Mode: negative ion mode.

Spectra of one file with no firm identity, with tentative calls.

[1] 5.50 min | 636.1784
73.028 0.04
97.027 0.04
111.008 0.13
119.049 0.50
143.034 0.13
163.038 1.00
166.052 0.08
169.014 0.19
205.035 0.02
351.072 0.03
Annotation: Low-mass fragments fit 111.008 C5H3O3-. Formula candidates: C26H38NO13S2- (100% of fragment height). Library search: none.

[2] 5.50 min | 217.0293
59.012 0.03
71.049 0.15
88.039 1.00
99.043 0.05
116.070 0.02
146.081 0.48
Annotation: No formula scored well. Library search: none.

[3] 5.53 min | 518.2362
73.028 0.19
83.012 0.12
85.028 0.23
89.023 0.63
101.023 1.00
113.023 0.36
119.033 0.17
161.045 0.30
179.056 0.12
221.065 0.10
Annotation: Low-mass fragments fit 89.023 C3H5O3-, 73.028 C3H5O2-. Possible markers: 89.023 (lactate). Formula candidates: C20H41NO12P- (100% of fragment height). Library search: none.

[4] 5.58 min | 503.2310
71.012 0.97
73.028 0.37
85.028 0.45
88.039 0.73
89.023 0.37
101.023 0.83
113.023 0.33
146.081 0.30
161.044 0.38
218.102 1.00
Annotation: Low-mass fragments fit 146.081 C6H12NO3-, 101.023 C4H5O3-, 89.023 C3H5O3-, 88.039 C3H6NO2-, 73.028 C3H5O2-, 71.012 C3H3O2-. Possible markers: 89.023 (lactate). No formula scored well. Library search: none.

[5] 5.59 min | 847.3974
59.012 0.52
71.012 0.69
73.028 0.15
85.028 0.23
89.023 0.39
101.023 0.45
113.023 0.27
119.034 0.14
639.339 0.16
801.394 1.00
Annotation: Low-mass fragments fit 101.023 C4H5O3-, 89.023 C3H5O3-, 73.028 C3H5O2-, 71.012 C3H3O2-, 59.012 C2H3O2-. Possible markers: 89.023 (lactate). No formula scored well. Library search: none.

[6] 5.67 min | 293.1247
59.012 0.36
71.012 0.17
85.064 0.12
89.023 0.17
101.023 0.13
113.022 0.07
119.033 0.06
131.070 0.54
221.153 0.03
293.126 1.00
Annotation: Precursor loses C6H10O5 to 131.070. Formula candidates: C12H21O8- (91% of fragment height); C13H17N4O4- (91% of fragment height). Assuming C12H21O8-: peaks explained: 131.070 C6H11O3-, 119.033 C4H7O4-, 113.022 C5H5O3-, 101.023 C4H5O3-, 89.023 C3H5O3-, 85.064 C5H9O-, 71.012 C3H3O2-, 59.012 C2H3O2-. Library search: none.

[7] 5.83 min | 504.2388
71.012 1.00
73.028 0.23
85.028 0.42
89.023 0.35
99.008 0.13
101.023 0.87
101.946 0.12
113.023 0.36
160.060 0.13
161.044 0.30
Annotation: Low-mass fragments fit 113.023 C5H5O3-, 101.023 C4H5O3-, 99.008 C4H3O3-, 89.023 C3H5O3-, 73.028 C3H5O2-, 71.012 C3H3O2-. Possible markers: 113.023 (hexuronic acid or hexose fragment), 89.023 (lactate). Formula candidates: C30H34NO6- (87% of fragment height). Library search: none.

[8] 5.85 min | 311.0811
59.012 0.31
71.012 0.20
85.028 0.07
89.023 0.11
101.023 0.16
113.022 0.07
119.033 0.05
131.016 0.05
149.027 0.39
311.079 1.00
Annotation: Best ion formula, uncertain: C11H19O8S-. Confidence 0.51.
Peaks: 59.012 C2H3O2-; 71.012 C3H3O2-; 85.028 C4H5O2-; 89.023 C3H5O3-; 101.023 C4H5O3-; 113.022 C5H5O3-; 119.033 C4H7O4-; 131.016 C5H7O2S-; 149.027 C5H9O3S-; 311.079 precursor

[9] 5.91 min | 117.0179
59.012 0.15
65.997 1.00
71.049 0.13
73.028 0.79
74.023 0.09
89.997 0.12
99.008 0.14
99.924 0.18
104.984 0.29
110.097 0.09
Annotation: Precursor loses H2O to 99.008, CO2 to 73.028. Low-mass fragments fit 99.008 C4H3O3-, 73.028 C3H5O2-, 59.012 C2H3O2-. No formula scored well. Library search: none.

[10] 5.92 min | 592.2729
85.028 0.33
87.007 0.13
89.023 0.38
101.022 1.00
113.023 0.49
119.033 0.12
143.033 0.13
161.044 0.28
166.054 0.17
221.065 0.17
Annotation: Best ion formula, uncertain: C27H43O14-. The selected precursor is its M+1 isotope peak. Confidence 0.56.

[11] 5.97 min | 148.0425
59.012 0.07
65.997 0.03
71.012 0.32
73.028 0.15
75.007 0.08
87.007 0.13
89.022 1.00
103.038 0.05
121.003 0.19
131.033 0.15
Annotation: Low-mass fragments fit 73.028 C3H5O2-, 71.012 C3H3O2-, 59.012 C2H3O2-. No formula scored well. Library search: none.

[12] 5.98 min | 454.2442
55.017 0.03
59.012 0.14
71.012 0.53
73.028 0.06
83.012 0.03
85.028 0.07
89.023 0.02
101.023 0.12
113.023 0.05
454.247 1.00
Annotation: Formula candidates: C23H36NO8- (98% of fragment height). Top candidate: [M-H]- of C23H37NO8. Assuming C23H36NO8-: peaks explained: 113.023 C5H5O3-, 101.023 C4H5O3-, 85.028 C4H5O2-, 83.012 C4H3O2-, 73.028 C3H5O2-, 71.012 C3H3O2-, 59.012 C2H3O2-, 55.017 C3H3O-. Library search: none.

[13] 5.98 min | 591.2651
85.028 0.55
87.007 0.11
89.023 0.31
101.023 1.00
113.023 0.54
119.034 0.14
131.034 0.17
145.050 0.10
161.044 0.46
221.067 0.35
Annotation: Ion C27H43O14-, likely [M-H]- of C27H44O14; structure open. Confidence 0.78.
Peaks: 85.028 C4H5O2-; 87.007 C3H3O3-; 89.023 C3H5O3-; 101.023 C4H5O3-; 113.023 C5H5O3-; 119.034 C4H7O4-; 131.034 C5H7O4-; 145.050 C6H9O4-; 161.044 C6H9O5-

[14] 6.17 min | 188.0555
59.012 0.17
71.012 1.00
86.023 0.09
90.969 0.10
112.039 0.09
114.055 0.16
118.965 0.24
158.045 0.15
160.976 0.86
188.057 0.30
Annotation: Best ion formula, uncertain: C7H10NO5-. Confidence 0.80.
Peaks: 59.012 C2H3O2-; 71.012 C3H3O2-; 86.023 C3H4NO2-; 112.039 C5H6NO2- (loss of C2H4O3); 114.055 C5H8NO2- (loss of C2H2O3); 158.045 C6H8NO4- (loss of CH2O); 188.057 precursor

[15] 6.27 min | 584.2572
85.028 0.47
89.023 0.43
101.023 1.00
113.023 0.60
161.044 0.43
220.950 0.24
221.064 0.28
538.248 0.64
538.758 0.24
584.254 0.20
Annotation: Best ion formula, uncertain: C24H42NO15-. Confidence 0.54.
Peaks: 85.028 C4H5O2-; 89.023 C3H5O3-; 101.023 C4H5O3-; 113.023 C5H5O3-; 161.044 C6H9O5-; 221.064 C8H13O7-; 538.248 C23H40NO13- (loss of CH2O2); 584.254 precursor

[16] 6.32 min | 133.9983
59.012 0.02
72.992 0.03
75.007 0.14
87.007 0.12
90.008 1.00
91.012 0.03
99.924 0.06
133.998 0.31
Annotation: Precursor loses CO2 to 90.008. No formula scored well. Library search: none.

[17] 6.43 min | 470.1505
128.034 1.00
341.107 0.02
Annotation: Ion C17H28NO14-, likely [M-H]- of C17H29NO14; structure open. Confidence 0.81.
Possible structures for C17H29NO14 [M-H]- (probability): NC(CCC(=O)OCC1OC(OC2(CO)OC(CO)C(O)C2O)C(O)C(O)C1O)C(=O)O: 0.16; NC(CCC(=O)OCC1(OC2OC(CO)C(O)C(O)C2O)OC(CO)C(O)C1O)C(=O)O: 0.12; NC(CCC(=O)OC1C(O)C(CO)OC1(CO)OC1OC(CO)C(O)C(O)C1O)C(=O)O: 0.09; NC(CCC(=O)OC1C(OC2(CO)OC(CO)C(O)C2O)OC(CO)C(O)C1O)C(=O)O (in silico): 0.05; not listed: 0.58
Peaks: 128.034 C5H6NO3-

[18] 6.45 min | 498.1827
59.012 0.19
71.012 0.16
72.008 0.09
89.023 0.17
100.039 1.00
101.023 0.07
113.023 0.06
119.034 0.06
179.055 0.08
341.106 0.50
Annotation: Best ion formula, uncertain: C19H32NO14-. Class: Organooxygen compounds. Confidence 0.76.
Possible structures for C19H33NO14 [M-H]- (probability): alpha-Fucp-(1->2)-Arap-(1->3)-GlcpNAc, CC(=O)NC1C(O)OC(CO)C(O)C1OC1OCC(O)C(O)C1OC1OC(C)C(O)C(O)C1O: 0.13; COC(=O)C1(OCC2OC(OC)C(O)C(O)C2O)CC(O)C(NC(C)=O)C(C(O)C(O)CO)O1: 0.04; not listed: 0.83
Peaks: 59.012 C2H3O2-; 71.012 C3H3O2-; 72.008 C2H2NO2-; 89.023 C3H5O3-; 100.039 C4H6NO2-; 101.023 C4H5O3-; 113.023 C5H5O3-; 119.034 C4H7O4-; 179.055 C6H11O6-; 341.106 C12H21O11-

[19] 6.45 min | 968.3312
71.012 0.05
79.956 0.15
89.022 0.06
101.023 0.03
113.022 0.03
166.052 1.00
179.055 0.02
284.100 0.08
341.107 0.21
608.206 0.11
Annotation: Low-mass fragments fit 89.022 C3H5O3-, 71.012 C3H3O2-. No formula scored well. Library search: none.

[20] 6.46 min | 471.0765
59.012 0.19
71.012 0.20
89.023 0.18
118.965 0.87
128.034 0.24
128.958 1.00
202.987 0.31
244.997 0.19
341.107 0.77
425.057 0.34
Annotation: Low-mass fragments fit 128.034 C5H6NO3-, 89.023 C3H5O3-, 71.012 C3H3O2-, 59.012 C2H3O2-. Possible markers: 89.023 (lactate). No formula scored well. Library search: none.

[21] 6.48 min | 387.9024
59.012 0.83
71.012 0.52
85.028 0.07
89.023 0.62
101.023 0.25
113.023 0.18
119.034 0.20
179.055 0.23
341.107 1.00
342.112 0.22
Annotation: Low-mass fragments fit 113.023 C5H5O3-, 89.023 C3H5O3-, 71.012 C3H3O2-, 59.012 C2H3O2-. Possible markers: 113.023 (hexuronic acid or hexose fragment), 89.023 (lactate). No formula scored well. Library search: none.

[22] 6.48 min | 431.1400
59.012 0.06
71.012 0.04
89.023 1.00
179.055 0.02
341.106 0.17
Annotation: Best ion formula, uncertain: C15H27O14-. Confidence 0.77.
Peaks: 59.012 C2H3O2-; 71.012 C3H3O2-; 89.023 C3H5O3-; 341.106 C12H21O11- (loss of C3H6O3)

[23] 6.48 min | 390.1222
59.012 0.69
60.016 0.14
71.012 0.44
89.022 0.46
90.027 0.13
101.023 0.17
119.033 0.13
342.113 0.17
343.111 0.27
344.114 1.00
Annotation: Precursor loses CH2O2 to 344.114. Low-mass fragments fit 89.022 C3H5O3-, 71.012 C3H3O2-, 59.012 C2H3O2-. Possible markers: 89.022 (lactate). No formula scored well. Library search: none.

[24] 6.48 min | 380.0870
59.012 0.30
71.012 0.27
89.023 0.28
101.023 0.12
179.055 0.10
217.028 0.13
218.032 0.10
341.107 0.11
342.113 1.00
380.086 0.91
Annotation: Low-mass fragments fit 89.023 C3H5O3-, 71.012 C3H3O2-, 59.012 C2H3O2-. Possible markers: 89.023 (lactate). No formula scored well. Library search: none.

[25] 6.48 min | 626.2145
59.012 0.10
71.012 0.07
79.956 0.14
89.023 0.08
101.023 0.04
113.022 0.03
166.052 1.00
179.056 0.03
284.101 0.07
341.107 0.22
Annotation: Low-mass fragments fit 89.023 C3H5O3-, 71.012 C3H3O2-, 59.012 C2H3O2-. No formula scored well. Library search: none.

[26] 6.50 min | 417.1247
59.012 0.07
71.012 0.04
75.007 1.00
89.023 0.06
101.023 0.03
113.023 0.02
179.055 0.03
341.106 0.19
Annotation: Formula candidates: C14H25O14- (100% of fragment height). Assuming C14H25O14-: fragments: 341.106 C12H21O11-, 89.023 C3H5O3-, 75.007 C2H3O3-, 71.012 C3H3O2-, 59.012 C2H3O2-. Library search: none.

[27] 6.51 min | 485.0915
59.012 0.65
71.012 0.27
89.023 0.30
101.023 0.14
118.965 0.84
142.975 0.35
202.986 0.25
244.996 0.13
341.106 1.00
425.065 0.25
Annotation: Precursor loses C2H4O2 to 425.065. Low-mass fragments fit 101.023 C4H5O3-, 89.023 C3H5O3-, 71.012 C3H3O2-, 59.012 C2H3O2-. Possible markers: 89.023 (lactate). Formula candidates: C14H22N4O13P- (94% of fragment height). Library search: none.

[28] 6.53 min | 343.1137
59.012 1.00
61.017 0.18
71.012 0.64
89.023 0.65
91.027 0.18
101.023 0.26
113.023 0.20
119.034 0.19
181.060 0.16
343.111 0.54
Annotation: Precursor loses C6H10O5 to 181.060. Low-mass fragments fit 113.023 C5H5O3-, 101.023 C4H5O3-, 89.023 C3H5O3-, 71.012 C3H3O2-, 59.012 C2H3O2-. Possible markers: 113.023 (hexuronic acid or hexose fragment), 89.023 (lactate). Formula candidates: C14H19N2O8- (82% of fragment height). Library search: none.

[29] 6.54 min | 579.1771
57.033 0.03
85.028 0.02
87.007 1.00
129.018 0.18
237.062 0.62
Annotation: Best ion formula, uncertain: C20H35O19-. Confidence 0.58.
Peaks: 87.007 C3H3O3-; 129.018 C5H5O4-

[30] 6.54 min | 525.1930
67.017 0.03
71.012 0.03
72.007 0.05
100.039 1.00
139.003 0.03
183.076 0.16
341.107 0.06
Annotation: Low-mass fragments fit 72.007 C2H2NO2-. Formula candidates: C20H33N2O14- (100% of fragment height). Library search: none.

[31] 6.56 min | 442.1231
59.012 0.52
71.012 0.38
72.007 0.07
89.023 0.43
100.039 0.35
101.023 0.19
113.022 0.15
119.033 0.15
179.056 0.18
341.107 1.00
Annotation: Low-mass fragments fit 89.023 C3H5O3-, 72.007 C2H2NO2-, 71.012 C3H3O2-, 59.012 C2H3O2-. Possible markers: 89.023 (lactate). Formula candidates: C15H24NO14- (100% of fragment height). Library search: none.

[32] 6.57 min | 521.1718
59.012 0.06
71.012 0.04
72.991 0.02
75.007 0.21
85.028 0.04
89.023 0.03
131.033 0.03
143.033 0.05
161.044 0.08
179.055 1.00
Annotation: Best ion formula, uncertain: C18H33O17-. Confidence 0.67.
Peaks: 59.012 C2H3O2-; 75.007 C2H3O3-; 85.028 C4H5O2-; 143.033 C6H7O4-; 161.044 C6H9O5-; 179.055 C6H11O6-

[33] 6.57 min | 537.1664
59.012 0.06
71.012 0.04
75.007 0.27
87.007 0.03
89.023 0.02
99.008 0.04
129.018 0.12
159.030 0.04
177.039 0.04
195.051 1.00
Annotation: Low-mass fragments fit 75.007 C2H3O3-, 59.012 C2H3O2-. No formula scored well. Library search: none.

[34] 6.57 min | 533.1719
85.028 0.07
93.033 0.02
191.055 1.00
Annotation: Best ion formula, uncertain: C19H33O17-. Confidence 0.82.
Peaks: 85.028 C4H5O2-; 191.055 C7H11O6-
